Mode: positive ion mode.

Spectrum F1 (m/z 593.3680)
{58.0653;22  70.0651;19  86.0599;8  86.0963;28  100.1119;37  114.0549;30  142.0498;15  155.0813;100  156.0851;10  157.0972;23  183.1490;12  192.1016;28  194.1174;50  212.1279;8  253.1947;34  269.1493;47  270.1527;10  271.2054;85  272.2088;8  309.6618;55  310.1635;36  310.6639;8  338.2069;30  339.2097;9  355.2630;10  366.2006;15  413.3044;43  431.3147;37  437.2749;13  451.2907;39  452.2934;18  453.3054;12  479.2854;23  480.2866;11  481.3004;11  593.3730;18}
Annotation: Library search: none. No formula scored well. Losses from the precursor: C6H10O5 to 431.3147, C6H12O6 to 413.3044. Small ions: 157.0972 C7H13N2O2+, 155.0813 C7H11N2O2+, 142.0498 C6H8NO3+, 114.0549 C5H8NO2+, 100.1119 C6H14N+, 86.0963 C5H12N+, 86.0599 C4H8NO+, 70.0651 C4H8N+, 58.0653 C3H8N+. Possible markers: 86.0963 (leucine or isoleucine immonium), 70.0651 (proline immonium). Elutes at 312 s.

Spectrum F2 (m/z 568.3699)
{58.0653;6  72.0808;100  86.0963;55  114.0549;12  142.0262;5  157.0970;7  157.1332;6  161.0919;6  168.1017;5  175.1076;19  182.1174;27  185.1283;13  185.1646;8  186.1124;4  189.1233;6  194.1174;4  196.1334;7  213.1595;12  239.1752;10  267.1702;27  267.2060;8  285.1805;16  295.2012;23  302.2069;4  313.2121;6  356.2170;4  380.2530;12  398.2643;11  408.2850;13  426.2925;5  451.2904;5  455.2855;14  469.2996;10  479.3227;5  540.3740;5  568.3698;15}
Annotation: [M+H]+ of C28H49N5O7; a weak lead is CCCCC1CC(=O)NCC(=O)NC(C(C)C)C(=O)NC(CC(C)C)C(=O)NC(C)C(=O)NC(C(C)C)C(=O)O1 or something close to it. Class: Peptidomimetics. Elutes at 321 s.
Assigned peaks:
m/z 58.0653 C3H8N+
m/z 72.0808 C4H10N+
m/z 86.0963 C5H12N+
m/z 114.0549 C5H8NO2+
m/z 157.0970 C7H13N2O2+
m/z 157.1332 C8H17N2O+
m/z 161.0919 C6H13N2O3+
m/z 168.1017 C9H14NO2+
m/z 175.1076 C7H15N2O3+
m/z 182.1174 C10H16NO2+
m/z 185.1283 C9H17N2O2+
m/z 185.1646 C10H21N2O+
m/z 186.1124 C9H16NO3+
m/z 189.1233 C8H17N2O3+
m/z 194.1174 C11H16NO2+
m/z 196.1334 C11H18NO2+
m/z 213.1595 C11H21N2O2+
m/z 239.1752 C13H23N2O2+
m/z 267.1702 C14H23N2O3+
m/z 267.2060 C15H27N2O2+
m/z 285.1805 C14H25N2O4+
m/z 295.2012 C16H27N2O3+
m/z 313.2121 C16H29N2O4+
m/z 356.2170 C17H30N3O5+
m/z 380.2530 C20H34N3O4+
m/z 398.2643 C20H36N3O5+
m/z 408.2850 C22H38N3O4+
m/z 426.2925 C17H40N5O7+
m/z 451.2904 C23H39N4O5+
m/z 455.2855 C22H39N4O6+
m/z 479.3227 C25H43N4O5+
m/z 540.3740 C27H50N5O6+
m/z 568.3698 C28H50N5O7+ precursor

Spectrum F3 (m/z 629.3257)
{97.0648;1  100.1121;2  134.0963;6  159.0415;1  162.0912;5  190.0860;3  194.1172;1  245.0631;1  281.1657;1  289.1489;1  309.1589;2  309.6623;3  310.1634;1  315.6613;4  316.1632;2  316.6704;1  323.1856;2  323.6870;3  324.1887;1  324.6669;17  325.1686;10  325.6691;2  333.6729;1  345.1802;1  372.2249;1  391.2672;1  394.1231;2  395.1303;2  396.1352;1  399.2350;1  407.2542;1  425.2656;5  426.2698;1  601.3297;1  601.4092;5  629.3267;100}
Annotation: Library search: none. No formula scored well. Small ions: 134.0963 C9H12N+, 100.1121 C6H14N+, 97.0648 C6H9O+. Elutes at 317 s.

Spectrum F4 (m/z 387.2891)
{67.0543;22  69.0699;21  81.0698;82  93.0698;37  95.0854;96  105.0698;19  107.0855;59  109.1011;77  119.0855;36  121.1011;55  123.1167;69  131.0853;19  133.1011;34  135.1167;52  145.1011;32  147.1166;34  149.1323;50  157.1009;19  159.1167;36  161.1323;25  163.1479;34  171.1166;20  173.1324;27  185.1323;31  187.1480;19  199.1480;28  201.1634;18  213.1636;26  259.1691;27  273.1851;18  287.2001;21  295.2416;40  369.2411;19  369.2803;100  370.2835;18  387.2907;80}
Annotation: Ion formula C25H39O3+; adduct and structure open. Class: Prenol lipids. Elutes at 320 s.
Assigned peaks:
m/z 67.0543 C5H7+
m/z 69.0699 C5H9+
m/z 81.0698 C6H9+
m/z 93.0698 C7H9+
m/z 95.0854 C7H11+
m/z 105.0698 C8H9+
m/z 107.0855 C8H11+
m/z 109.1011 C8H13+
m/z 119.0855 C9H11+
m/z 123.1167 C9H15+
m/z 131.0853 C10H11+
m/z 133.1011 C10H13+
m/z 135.1167 C10H15+
m/z 145.1011 C11H13+
m/z 147.1166 C11H15+
m/z 149.1323 C11H17+
m/z 157.1009 C12H13+
m/z 159.1167 C12H15+
m/z 161.1323 C12H17+
m/z 163.1479 C12H19+
m/z 171.1166 C13H15+
m/z 173.1324 C13H17+
m/z 185.1323 C14H17+
m/z 187.1480 C14H19+
m/z 199.1480 C15H19+
m/z 201.1634 C15H21+
m/z 213.1636 C16H21+
m/z 259.1691 C17H23O2+
m/z 273.1851 C18H25O2+
m/z 287.2001 C19H27O2+
m/z 295.2416 C22H31+
m/z 387.2907 C25H39O3+ precursor

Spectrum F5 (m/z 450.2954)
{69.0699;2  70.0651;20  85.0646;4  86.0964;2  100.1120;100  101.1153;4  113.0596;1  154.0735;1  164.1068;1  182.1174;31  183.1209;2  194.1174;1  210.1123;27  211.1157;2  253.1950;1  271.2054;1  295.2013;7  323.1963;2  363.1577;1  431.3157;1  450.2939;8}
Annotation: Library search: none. Tentative formulas, best first: C24H40N3O5+ 0.59. Top candidate: [M+H]+ of C24H39N3O5. If C24H40N3O5+: main product ions: 295.2013 C16H27N2O3+, 210.1123 C11H16NO3+, 182.1174 C10H16NO2+, 100.1120 C6H14N+, 70.0651 C4H8N+. Elutes at 318 s.

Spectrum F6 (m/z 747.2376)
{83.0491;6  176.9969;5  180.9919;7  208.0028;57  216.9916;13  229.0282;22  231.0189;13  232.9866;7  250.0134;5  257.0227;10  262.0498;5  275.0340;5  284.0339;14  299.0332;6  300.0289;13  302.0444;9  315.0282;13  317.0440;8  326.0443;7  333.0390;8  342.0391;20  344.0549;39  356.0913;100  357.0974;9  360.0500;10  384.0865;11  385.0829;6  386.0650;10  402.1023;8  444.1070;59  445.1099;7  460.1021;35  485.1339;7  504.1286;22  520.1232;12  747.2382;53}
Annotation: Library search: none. Tentative formulas, best first: C38H39N2O14+ 0.15. Small ions: 83.0491 C5H7O+. Elutes at 323 s.

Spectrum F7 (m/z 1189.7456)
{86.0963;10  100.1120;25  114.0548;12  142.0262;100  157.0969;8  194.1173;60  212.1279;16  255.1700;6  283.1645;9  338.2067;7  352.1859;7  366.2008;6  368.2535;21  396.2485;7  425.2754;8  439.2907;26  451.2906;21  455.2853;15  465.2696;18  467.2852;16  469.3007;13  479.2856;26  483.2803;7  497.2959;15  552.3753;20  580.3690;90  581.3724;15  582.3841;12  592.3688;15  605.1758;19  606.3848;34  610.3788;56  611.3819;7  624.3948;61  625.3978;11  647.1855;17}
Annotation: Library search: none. No formula scored well. Small ions: 157.0969 C7H13N2O2+, 114.0548 C5H8NO2+, 100.1120 C6H14N+, 86.0963 C5H12N+. Elutes at 317 s.

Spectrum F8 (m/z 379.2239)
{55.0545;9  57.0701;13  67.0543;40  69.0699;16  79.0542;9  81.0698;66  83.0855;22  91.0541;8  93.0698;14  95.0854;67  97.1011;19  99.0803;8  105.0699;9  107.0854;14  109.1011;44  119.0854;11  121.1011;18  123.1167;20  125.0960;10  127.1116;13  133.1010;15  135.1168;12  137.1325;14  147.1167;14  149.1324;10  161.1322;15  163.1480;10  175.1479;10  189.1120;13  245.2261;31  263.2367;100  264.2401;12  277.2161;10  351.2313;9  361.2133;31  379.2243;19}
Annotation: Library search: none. Tentative formulas, best first: C23H32NaO3+ 0.13. Losses from the precursor: H2O to 361.2133. Small ions: 163.1480 C12H19+, 161.1322 C12H17+, 149.1324 C11H17+, 147.1167 C11H15+, 137.1325 C10H17+, 135.1168 C10H15+, 133.1010 C10H13+, 127.1116 C8H15O+, 125.0960 C8H13O+, 123.1167 C9H15+, 119.0854 C9H11+, 109.1011 C8H13+, 107.0854 C8H11+, 105.0699 C8H9+, 99.0803 C6H11O+, 97.1011 C7H13+, 95.0854 C7H11+, 93.0698 C7H9+, 91.0541 C7H7+, 83.0855 C6H11+, 81.0698 C6H9+, 79.0542 C6H7+, 69.0699 C5H9+, 67.0543 C5H7+, 57.0701 C4H9+, 55.0545 C4H7+. Elutes at 322 s.

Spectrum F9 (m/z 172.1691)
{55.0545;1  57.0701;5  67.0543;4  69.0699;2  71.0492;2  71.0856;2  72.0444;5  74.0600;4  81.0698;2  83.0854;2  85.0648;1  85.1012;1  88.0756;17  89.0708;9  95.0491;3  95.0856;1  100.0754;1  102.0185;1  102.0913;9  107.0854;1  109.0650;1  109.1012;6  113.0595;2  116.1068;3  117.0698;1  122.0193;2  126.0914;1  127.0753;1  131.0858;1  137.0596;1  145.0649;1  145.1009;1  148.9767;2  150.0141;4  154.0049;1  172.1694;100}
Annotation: C10H22NO+; most likely C10H21NO as [M+H]+. No structure assigned. Elutes at 316 s.
Structure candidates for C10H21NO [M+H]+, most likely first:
31% Decanamide, CCCCCCCCCC(N)=O
13% N-pentylpentanamide, CCCCCNC(=O)CCCC
56% none of these
Assigned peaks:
m/z 55.0545 C4H7+
m/z 57.0701 C4H9+
m/z 67.0543 C5H7+
m/z 69.0699 C5H9+
m/z 71.0492 C4H7O+
m/z 71.0856 C5H11+
m/z 72.0444 C3H6NO+
m/z 74.0600 C3H8NO+
m/z 81.0698 C6H9+
m/z 83.0854 C6H11+
m/z 85.0648 C5H9O+
m/z 85.1012 C6H13+
m/z 88.0756 C4H10NO+
m/z 95.0856 C7H11+
m/z 100.0754 C5H10NO+
m/z 102.0913 C5H12NO+
m/z 109.1012 C8H13+
m/z 116.1068 C6H14NO+
m/z 172.1694 C10H22NO+ precursor

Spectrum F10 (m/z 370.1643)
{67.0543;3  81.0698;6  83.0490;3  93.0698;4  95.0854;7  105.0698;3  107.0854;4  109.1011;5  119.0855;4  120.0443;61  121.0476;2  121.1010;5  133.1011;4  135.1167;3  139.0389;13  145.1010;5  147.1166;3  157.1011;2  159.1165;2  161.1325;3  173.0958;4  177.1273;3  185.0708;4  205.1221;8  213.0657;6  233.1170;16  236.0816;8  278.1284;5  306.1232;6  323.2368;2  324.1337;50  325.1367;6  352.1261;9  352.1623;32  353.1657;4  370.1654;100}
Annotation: Tentative composition C21H24NO5+. Elutes at 317 s.
Assigned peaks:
m/z 67.0543 C5H7+
m/z 81.0698 C6H9+
m/z 83.0490 C5H7O+
m/z 93.0698 C7H9+
m/z 95.0854 C7H11+
m/z 105.0698 C8H9+
m/z 107.0854 C8H11+
m/z 109.1011 C8H13+
m/z 119.0855 C9H11+
m/z 120.0443 C7H6NO+
m/z 133.1011 C10H13+
m/z 135.1167 C10H15+
m/z 139.0389 C7H7O3+
m/z 145.1010 C11H13+
m/z 147.1166 C11H15+
m/z 157.1011 C12H13+
m/z 159.1165 C12H15+
m/z 161.1325 C12H17+
m/z 173.0958 C12H13O+
m/z 177.1273 C12H17O+
m/z 205.1221 C13H17O2+
m/z 233.1170 C14H17O3+
m/z 370.1654 C21H24NO5+ precursor

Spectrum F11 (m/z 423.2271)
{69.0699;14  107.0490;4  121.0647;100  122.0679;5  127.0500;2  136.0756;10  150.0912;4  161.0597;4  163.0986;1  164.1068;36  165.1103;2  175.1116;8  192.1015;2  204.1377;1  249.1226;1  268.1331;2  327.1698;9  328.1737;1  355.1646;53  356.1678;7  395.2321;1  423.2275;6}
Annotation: [M+H]+ of C25H30N2O4; probably Alternarizine B, COc1ccc(CC2C(=O)NC(Cc3ccc(OCC=C(C)C)cc3)C(=O)N2C)cc1 or a near isomer. Class: Carboxylic acids and derivatives. Elutes at 323 s.
Structure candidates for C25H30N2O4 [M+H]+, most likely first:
74% Alternarizine B, COc1ccc(CC2C(=O)NC(Cc3ccc(OCC=C(C)C)cc3)C(=O)N2C)cc1
26% none of these
Assigned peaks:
m/z 69.0699 C5H9+
m/z 121.0647 C8H9O+
m/z 136.0756 C8H10NO+
m/z 150.0912 C9H12NO+
m/z 161.0597 C10H9O2+
m/z 164.1068 C10H14NO+
m/z 175.1116 C12H15O+
m/z 327.1698 C19H23N2O3+
m/z 355.1646 C20H23N2O4+
m/z 423.2275 C25H31N2O4+ precursor

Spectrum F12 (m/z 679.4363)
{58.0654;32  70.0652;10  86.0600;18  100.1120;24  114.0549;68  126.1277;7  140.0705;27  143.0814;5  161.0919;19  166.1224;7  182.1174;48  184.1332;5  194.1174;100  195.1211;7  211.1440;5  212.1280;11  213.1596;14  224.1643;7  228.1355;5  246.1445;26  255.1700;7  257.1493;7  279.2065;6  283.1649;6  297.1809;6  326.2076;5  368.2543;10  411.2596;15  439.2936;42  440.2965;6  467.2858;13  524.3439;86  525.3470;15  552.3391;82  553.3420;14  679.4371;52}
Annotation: C34H59N6O8+; most likely C34H58N6O8 as [M+H]+. No structure assigned. Elutes at 321 s.
Assigned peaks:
m/z 58.0654 C3H8N+
m/z 70.0652 C4H8N+
m/z 86.0600 C4H8NO+
m/z 100.1120 C6H14N+
m/z 114.0549 C5H8NO2+
m/z 126.1277 C8H16N+
m/z 140.0705 C7H10NO2+
m/z 143.0814 C6H11N2O2+
m/z 161.0919 C6H13N2O3+
m/z 166.1224 C10H16NO+
m/z 182.1174 C10H16NO2+
m/z 184.1332 C10H18NO2+
m/z 194.1174 C11H16NO2+
m/z 211.1440 C11H19N2O2+
m/z 212.1280 C11H18NO3+
m/z 213.1596 C11H21N2O2+
m/z 224.1643 C13H22NO2+
m/z 246.1445 C10H20N3O4+
m/z 255.1700 C13H23N2O3+
m/z 257.1493 C12H21N2O4+
m/z 279.2065 C16H27N2O2+
m/z 283.1649 C14H23N2O4+
m/z 326.2076 C16H28N3O4+
m/z 368.2543 C19H34N3O4+
m/z 411.2596 C20H35N4O5+
m/z 467.2858 C23H39N4O6+
m/z 524.3439 C26H46N5O6+
m/z 552.3391 C27H46N5O7+
m/z 679.4371 C34H59N6O8+ precursor

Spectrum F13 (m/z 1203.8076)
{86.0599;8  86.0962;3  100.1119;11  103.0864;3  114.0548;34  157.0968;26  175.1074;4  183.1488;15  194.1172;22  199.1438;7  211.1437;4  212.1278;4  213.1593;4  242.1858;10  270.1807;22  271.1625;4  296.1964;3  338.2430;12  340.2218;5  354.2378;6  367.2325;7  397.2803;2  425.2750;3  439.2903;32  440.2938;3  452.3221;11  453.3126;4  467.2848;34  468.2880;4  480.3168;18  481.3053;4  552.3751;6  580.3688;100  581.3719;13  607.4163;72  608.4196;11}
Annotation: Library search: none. No formula scored well. Small ions: 157.0968 C7H13N2O2+, 114.0548 C5H8NO2+, 100.1119 C6H14N+, 86.0599 C4H8NO+. Elutes at 315 s.

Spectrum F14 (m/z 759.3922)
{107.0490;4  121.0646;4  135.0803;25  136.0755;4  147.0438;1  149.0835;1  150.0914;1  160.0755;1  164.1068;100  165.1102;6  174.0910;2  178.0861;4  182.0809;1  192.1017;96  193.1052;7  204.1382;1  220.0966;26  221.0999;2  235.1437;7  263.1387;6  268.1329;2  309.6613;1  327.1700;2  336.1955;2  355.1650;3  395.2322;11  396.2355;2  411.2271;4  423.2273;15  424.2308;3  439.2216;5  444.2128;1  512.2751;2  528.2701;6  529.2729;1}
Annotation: Ion formula C39H60NaO13+; adduct and structure open. This ion alone may not settle the call. Much of the strong signal is not assigned to this ion. Elutes at 312 s.

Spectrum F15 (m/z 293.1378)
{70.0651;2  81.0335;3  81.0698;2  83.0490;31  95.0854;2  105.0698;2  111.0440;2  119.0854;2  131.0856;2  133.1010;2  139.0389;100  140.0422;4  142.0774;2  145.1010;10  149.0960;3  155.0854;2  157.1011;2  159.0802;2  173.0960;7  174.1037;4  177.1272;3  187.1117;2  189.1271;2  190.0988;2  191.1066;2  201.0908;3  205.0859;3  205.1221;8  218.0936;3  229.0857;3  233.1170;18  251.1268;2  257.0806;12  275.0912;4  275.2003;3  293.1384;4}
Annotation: C16H21O5+; most likely C16H20O5 as [M+H]+. No structure assigned. Elutes at 312 s.
Assigned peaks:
m/z 83.0490 C5H7O+
m/z 139.0389 C7H7O3+
m/z 145.1010 C11H13+
m/z 173.0960 C12H13O+
m/z 205.1221 C13H17O2+
m/z 233.1170 C14H17O3+
m/z 293.1384 C16H21O5+ precursor

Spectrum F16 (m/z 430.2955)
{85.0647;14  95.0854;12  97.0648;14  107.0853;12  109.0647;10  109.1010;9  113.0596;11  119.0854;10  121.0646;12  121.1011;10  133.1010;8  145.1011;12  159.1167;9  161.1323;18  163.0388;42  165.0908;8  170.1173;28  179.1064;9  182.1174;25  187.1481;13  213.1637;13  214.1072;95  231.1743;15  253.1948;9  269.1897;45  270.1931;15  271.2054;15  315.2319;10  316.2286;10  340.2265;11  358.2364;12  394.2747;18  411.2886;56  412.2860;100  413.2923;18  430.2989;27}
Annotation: Tentatively CCC(C)c1c(O)c(C(=O)C2C3C(C)CC(C)CC3C=CC2C2(C)OC2C)c(O)n1C (C26H39NO4, [M+H]+). Elutes at 318 s.
Structure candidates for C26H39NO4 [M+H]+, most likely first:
53% CCC(C)c1c(O)c(C(=O)C2C3C(C)CC(C)CC3C=CC2C2(C)OC2C)c(O)n1C
6% C=C(C(C)O)C1C=CC2CC(C)CC(C)C2C1C(O)=C1C(=O)C(C(C)CC)N(C)C1=O
5% CC1=CC2CC(C)CC(C)C2C(C(=O)C2=C(O)C(C(C)C)N(C)C2=O)C1C1(C)OC1C
3% CC(C)CC1C(=O)C(=C(O)C2C3C(C)CC(C)CC3C=CC2C2(C)OC2C)C(=O)N1C
33% none of these
Assigned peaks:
m/z 85.0647 C5H9O+
m/z 95.0854 C7H11+
m/z 97.0648 C6H9O+
m/z 107.0853 C8H11+
m/z 109.0647 C7H9O+
m/z 109.1010 C8H13+
m/z 113.0596 C6H9O2+
m/z 119.0854 C9H11+
m/z 121.0646 C8H9O+
m/z 133.1010 C10H13+
m/z 145.1011 C11H13+
m/z 159.1167 C12H15+
m/z 161.1323 C12H17+
m/z 163.0388 C9H7O3+
m/z 165.0908 C10H13O2+
m/z 170.1173 C9H16NO2+
m/z 179.1064 C11H15O2+
m/z 182.1174 C10H16NO2+
m/z 187.1481 C14H19+
m/z 213.1637 C16H21+
m/z 214.1072 C10H16NO4+
m/z 231.1743 C16H23O+
m/z 253.1948 C19H25+
m/z 269.1897 C19H25O+
m/z 271.2054 C19H27O+
m/z 315.2319 C21H31O2+
m/z 340.2265 C22H30NO2+
m/z 358.2364 C22H32NO3+
m/z 394.2747 C26H36NO2+
m/z 430.2989 C26H40NO4+ precursor

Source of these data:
Source: Alternaria
Acquired on: Q Exactive
Study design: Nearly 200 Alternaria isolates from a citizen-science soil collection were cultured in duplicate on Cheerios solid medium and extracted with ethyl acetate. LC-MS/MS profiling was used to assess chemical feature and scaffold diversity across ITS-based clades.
Preparation in this study: 3 weeks solid Cheerios culture, ethyl acetate extraction, resuspended in 9:1 methanol-water with sulfadimethoxine; Vanquish C18 (Kinetex) reverse phase, Q Exactive Plus, positive ESI.
Sample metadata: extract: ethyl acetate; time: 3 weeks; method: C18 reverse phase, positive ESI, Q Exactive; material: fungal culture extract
Dataset: Chemical and Genetic Fungal Diversity
